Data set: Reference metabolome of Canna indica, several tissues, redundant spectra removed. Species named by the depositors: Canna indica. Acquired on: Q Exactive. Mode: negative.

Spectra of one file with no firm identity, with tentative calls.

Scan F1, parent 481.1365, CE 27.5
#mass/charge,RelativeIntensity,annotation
71.0137,17.50,C3H3O2-
88.9880,15.60,C2HO4-
93.0344,17.30,C6H5O-
123.0089,99.32,
124.0167,86.91,C6H4O3-•
125.0246,54.20,C6H5O3-
137.0244,23.10,C7H5O3-
138.0323,31.91,C7H6O3-•
139.0037,14.10,
139.0401,38.99,C7H7O3-
149.9959,39.99,
153.0557,14.79,C8H9O3-
167.0352,17.80,C8H7O4-
168.0064,69.68,C7H4O5-•
173.0455,54.10,C7H9O5-
182.0219,24.19,C8H6O5-•
183.0297,21.20,C8H7O5-
197.0454,40.89,C9H9O5-
311.0770,13.79,
327.0710,14.29,
341.0875,76.81,
481.1355,100.00,C22H25O12- precursor
Best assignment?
Tentatively 4-Hydroxy-2-methoxyphenol 1-O-(6-O-syringoyl)glucoside, COc1cc(O)ccc1OC1OC(COC(=O)c2cc(OC)c(O)c(OC)c2)C(O)C(O)C1O or a related isomer (C22H26O12, [M-H]-). Likely class: Tannins. (p = 0.51)

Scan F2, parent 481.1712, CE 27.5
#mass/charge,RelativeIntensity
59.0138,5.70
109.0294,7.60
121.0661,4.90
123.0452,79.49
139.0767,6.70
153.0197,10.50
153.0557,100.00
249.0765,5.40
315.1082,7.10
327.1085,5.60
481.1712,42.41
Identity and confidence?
Small ions: 123.0452 C7H7O2-, 109.0294 C6H5O2-, 59.0138 C2H3O2-.

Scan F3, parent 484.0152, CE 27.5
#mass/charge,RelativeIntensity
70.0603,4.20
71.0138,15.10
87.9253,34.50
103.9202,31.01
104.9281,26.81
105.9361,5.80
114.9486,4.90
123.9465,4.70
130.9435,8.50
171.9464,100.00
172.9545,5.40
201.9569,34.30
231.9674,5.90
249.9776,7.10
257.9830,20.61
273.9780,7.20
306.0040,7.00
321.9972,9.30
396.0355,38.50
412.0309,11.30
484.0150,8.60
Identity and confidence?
Reads as inorganic or metal-containing ion. (p = 0.80)

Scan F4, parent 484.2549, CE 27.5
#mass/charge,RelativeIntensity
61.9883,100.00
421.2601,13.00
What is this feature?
Tentative composition C24H38NO9-. (p = 0.68)

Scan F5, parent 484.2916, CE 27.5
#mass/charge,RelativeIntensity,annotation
57.0345,2.00,C3H5O-
59.0138,2.60,C2H3O2-
61.9883,3.90,
68.9958,2.60,
71.0139,1.60,C3H3O2-
84.0455,3.80,C4H6NO-
97.0661,1.90,C6H9O-
102.0561,18.99,C4H8NO2-
112.9858,2.60,
128.0354,29.39,C5H6NO3-
139.1129,3.80,C9H15O-
146.0458,3.20,C5H8NO4-
325.2385,7.60,C19H33O4- loss of C6H9NO4
337.2385,2.60,
355.2486,39.11,
356.2513,2.20,
410.2901,2.10,
440.3015,7.40,
466.2807,7.00,
484.2917,100.00,C25H42NO8- precursor
What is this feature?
Composition C25H42NO8-; not identified further. (p = 1.00)

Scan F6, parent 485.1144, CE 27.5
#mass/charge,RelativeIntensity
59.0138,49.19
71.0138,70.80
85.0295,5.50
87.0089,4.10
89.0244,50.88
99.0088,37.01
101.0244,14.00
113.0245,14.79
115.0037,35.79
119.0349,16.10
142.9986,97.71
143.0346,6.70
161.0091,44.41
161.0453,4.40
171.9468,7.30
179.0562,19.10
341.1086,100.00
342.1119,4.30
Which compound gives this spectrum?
Neutral losses: C12H20O10 to 161.0091. Small ions: 142.9986 C5H3O5-, 115.0037 C4H3O4-, 113.0245 C5H5O3-, 101.0244 C4H5O3-, 99.0088 C4H3O3-, 89.0244 C3H5O3-, 85.0295 C4H5O2-, 71.0138 C3H3O2-, 59.0138 C2H3O2-.

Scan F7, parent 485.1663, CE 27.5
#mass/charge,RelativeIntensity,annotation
59.0138,93.41,C2H3O2-
71.0138,39.70,C3H3O2-
73.0294,67.19,C3H5O2-
83.0138,19.60,C4H3O2-
85.0295,4.50,C4H5O2-
89.0244,12.20,C3H5O3-
101.0244,49.71,C4H5O3-
113.0245,10.90,C5H5O3-
131.0349,5.10,C5H7O4-
134.0372,6.80,
136.0166,5.30,
161.0455,8.90,C6H9O5-
173.0452,9.50,
175.1127,26.71,C12H15O-
219.1026,8.90,C13H15O3-
311.1154,4.80,C15H19O7- loss of C7H10O5
399.1660,31.20,
441.1762,100.00,
442.1794,5.60,
485.1650,4.10,C22H29O12- precursor
What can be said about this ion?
C22H29O12-; most likely C22H30O12 as [M-H]-. No structure assigned. (p = 0.95)

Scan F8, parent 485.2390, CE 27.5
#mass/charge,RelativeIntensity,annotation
59.0137,6.60,C2H3O2-
61.9884,7.40,
75.0087,31.01,C2H3O3-
78.9590,6.00,
87.0088,4.70,C3H3O3-
89.0244,4.70,C3H5O3-
111.0088,76.71,C5H3O3-
135.0299,31.01,C4H7O5-
173.0092,6.50,C6H5O6-
195.1389,13.70,C12H19O2-
277.2166,11.40,
295.2277,100.00,
296.2314,5.70,
What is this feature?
Tentative composition C24H37O10-. (p = 0.51)
